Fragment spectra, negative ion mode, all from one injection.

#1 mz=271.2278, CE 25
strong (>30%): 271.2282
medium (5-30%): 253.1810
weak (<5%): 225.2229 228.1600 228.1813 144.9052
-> The ion is C16H31O3-. RT 14.6 min.

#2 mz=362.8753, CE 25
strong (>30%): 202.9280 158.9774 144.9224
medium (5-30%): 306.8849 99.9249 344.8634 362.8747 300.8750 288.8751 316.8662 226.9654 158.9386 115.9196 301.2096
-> Reads as inorganic or metal-containing ion. RT 14.6 min.

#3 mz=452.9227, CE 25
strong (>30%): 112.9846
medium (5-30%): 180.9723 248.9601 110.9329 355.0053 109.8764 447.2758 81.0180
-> Reads as inorganic or metal-containing ion. RT 14.6 min.

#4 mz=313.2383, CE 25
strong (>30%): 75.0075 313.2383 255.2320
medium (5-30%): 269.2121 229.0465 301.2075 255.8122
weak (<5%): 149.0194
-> Ion C18H33O4-, likely [M-H]- of C18H34O4; structure open. RT 14.5 min.

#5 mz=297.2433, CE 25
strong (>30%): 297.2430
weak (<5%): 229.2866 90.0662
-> Ion formula probably C18H33O3-. This scan alone may not settle the call. RT 14.7 min.

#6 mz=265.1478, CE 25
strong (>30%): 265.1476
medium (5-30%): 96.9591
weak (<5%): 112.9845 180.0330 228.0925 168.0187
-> Ion formula probably C12H25O4S-. RT 14.5 min.

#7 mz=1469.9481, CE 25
strong (>30%): 279.2323 [C18H31O2-] 152.9944 1469.9501 [precursor] 415.2265 [C28H31O3-]
medium (5-30%): 301.2057 [C13H35O3P2-] 717.4518 695.4648 433.2351 [C21H38O7P-] 301.2465 78.9577 853.4656 1128.0781 277.2160 437.2082
-> Ion formula probably C83H139O17P2-. Likely class: Glycerophospholipids. RT 14.6 min.

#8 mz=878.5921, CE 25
strong (>30%): 327.2327 [C22H31O2-] 818.5640 283.2641 [C18H35O2-]
medium (5-30%): 289.0664 536.0955
-> Tentatively the lipid PC 40:6 (C48H84NO8P, [M+HCOO]-). RT 14.5 min.

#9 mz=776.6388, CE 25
strong (>30%): 112.9846 [C2F3O2-]
medium (5-30%): 301.2082
weak (<5%): 126.9041 110.9330
-> Likely the lipid Cer 43:1;O2 (C43H85NO3, [M+CF3COO]-). This ion alone may not settle the call. RT 14.6 min.

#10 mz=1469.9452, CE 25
strong (>30%): 279.2326 [C18H31O2-] 1469.9417 [precursor] 152.9949 [C3H6O5P-] 415.2231
medium (5-30%): 253.2171 [C16H29O2-] 78.9580 [O3P-] 301.2204 389.2098 [C19H34O6P-] 695.4655 717.4488 669.4520 280.2363 433.2357 [C21H38O7P-] 327.2309 [C15H36O5P-]
-> Tentatively the lipid CL 74:11 (C83H140O17P2, [M-H]-). RT 14.8 min.

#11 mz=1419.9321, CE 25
strong (>30%): 279.2327 [C18H31O2-] 1419.9316 [precursor] 152.9946 415.2262 [C21H36O6P-] 78.9578
medium (5-30%): 667.4316 251.2015 [C16H27O2-] 253.2175 [C16H29O2-] 433.2360 [C21H38O7P-] 695.4654 110.9343 228.8831 387.1939 [C19H32O6P-] 552.8538
-> Likely the lipid CL 70:8 (C79H138O17P2, [M-H]-). This scan alone may not settle the call. RT 14.7 min.

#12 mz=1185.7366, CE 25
strong (>30%): 152.9952 [C3H6O5P-] 279.2330 [C18H31O2-] 433.2339 1185.7375 [precursor] 695.4684
medium (5-30%): 415.2267 [C28H31O3-] 78.9579 953.8610 330.7624 240.2617
-> Ion C63H111O16P2-, likely [M-H]- of C63H112O16P2; structure open. Likely class: Glycerophospholipids. RT 14.6 min.
Structure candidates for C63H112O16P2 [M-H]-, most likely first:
CCCCCC=CCC=CCCCCCCCC(=O)OCC(O)COP(=O)(O)OCC(O)COP(=O)(O)OCC(COC(=O)CCCCCCCC=CCC=CCCCCC)OC(=O)CCCCCCCC=CCC=CCCCCC: 0.43
1,2,2'-trilinoleoyl-,1'-monolysocardiolipin, CCCCCC=CCC=CCCCCCCCC(=O)OCC(COP(=O)(O)OCC(O)COP(=O)(O)OCC(CO)OC(=O)CCCCCCCC=CCC=CCCCCC)OC(=O)CCCCCCCC=CCC=CCCCCC: 0.15
none of these: 0.42

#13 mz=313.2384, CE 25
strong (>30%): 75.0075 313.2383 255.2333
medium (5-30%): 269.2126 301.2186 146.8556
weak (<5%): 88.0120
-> Ion C18H33O4-, likely [M-H]- of C18H34O4; structure open. RT 14.8 min.

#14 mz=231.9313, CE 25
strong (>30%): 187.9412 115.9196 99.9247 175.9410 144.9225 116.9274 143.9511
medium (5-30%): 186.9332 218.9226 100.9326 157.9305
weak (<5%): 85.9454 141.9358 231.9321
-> Reads as inorganic or metal-containing ion. RT 14.7 min.

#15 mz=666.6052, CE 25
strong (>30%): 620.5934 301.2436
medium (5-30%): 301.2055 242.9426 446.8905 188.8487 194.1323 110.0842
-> Ion formula probably C41H80NO5-. This scan alone may not settle the call. RT 14.6 min.

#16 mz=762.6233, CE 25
strong (>30%): 112.9846 [C2F3O2-]
medium (5-30%): 327.2328 [C22H31O2-] 255.2325 [C16H31O2-]
weak (<5%): 283.2438
-> Tentatively the lipid Cer 42:1;O2 (C42H83NO3, [M+CF3COO]-). This ion alone may not settle the call. RT 14.5 min.

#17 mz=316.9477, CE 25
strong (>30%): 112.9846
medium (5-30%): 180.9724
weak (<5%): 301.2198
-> Reads as inorganic or metal-containing ion. This scan alone may not settle the call. RT 14.5 min.

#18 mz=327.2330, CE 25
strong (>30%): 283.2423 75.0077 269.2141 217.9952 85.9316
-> The ion is C22H31O2-. May be an in-source fragment. RT 14.7 min.

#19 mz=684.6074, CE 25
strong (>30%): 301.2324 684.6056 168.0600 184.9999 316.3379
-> The ion is C42H83ClNO3-. This ion alone may not settle the call. RT 14.5 min.

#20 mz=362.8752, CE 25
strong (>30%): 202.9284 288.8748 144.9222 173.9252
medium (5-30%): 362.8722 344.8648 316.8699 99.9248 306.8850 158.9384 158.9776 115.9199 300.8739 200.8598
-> Reads as inorganic or metal-containing ion. RT 14.7 min.

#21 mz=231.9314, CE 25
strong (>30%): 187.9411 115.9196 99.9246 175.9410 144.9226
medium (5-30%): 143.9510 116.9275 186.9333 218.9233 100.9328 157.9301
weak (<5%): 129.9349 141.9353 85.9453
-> Reads as inorganic or metal-containing ion. RT 14.6 min.

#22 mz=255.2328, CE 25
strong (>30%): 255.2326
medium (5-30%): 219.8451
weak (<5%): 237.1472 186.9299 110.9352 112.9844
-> Ion formula probably C16H31O2-. May be an in-source fragment. RT 14.7 min.

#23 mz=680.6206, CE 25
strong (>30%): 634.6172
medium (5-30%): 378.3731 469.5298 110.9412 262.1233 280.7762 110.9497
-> The ion is C42H82NO5-. This scan alone may not settle the call. RT 14.6 min.

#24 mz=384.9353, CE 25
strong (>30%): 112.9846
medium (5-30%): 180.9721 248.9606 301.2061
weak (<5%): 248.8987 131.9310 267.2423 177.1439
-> Reads as salt cluster ion (C6O6F9Na2-). RT 14.6 min.

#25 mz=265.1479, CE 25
strong (>30%): 265.1477 [precursor]
medium (5-30%): 96.9591 [HO4S- loss of C12H24]
weak (<5%): 180.0330 98.1118
-> Ion formula probably C12H25O4S-. Likely class: Organic sulfuric acids and derivatives. RT 14.8 min.
Structure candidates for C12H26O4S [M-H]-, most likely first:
Dodecyl sulfate, CCCCCCCCCCCCOS(=O)(=O)O: 0.30
none of these: 0.70

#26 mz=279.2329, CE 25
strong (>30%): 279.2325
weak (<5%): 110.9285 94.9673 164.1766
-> Ion formula probably C18H31O2-. May be an in-source fragment. RT 14.6 min.

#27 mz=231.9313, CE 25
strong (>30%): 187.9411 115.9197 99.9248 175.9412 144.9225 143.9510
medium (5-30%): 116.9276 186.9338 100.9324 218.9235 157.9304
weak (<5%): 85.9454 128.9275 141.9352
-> Reads as inorganic or metal-containing ion. RT 14.5 min.

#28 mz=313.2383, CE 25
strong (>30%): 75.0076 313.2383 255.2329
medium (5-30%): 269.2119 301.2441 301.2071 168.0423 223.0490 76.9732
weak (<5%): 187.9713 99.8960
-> Ion C18H33O4-, likely [M-H]- of C18H34O4; structure open. RT 14.6 min.

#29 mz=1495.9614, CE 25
strong (>30%): 279.2327 [C18H31O2-] 415.2261 [C21H36O6P-] 152.9949 [C3H6O5P-]
medium (5-30%): 695.4658 78.9579 1495.9602 [precursor] 743.4636 433.2362 [C21H38O7P-] 327.2326 [C22H31O2-] 463.2241 [C25H36O6P-]
weak (<5%): 301.2325 283.2422 879.4586 831.4585
-> Ion formula probably C85H141O17P2-. RT 14.7 min.

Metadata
Organism or sample type: Mus musculus
MS platform: Thermo Q Exactive Plus Orbitrap
Study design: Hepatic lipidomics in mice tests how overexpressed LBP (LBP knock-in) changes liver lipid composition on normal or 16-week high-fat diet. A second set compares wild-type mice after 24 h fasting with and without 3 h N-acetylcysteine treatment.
Method: negative mode, reversed phase C18
Material: liver
Treatment: 24 h fasting then N-acetylcysteine
Genotype: wild type
Time: 3 h NAC
Dataset: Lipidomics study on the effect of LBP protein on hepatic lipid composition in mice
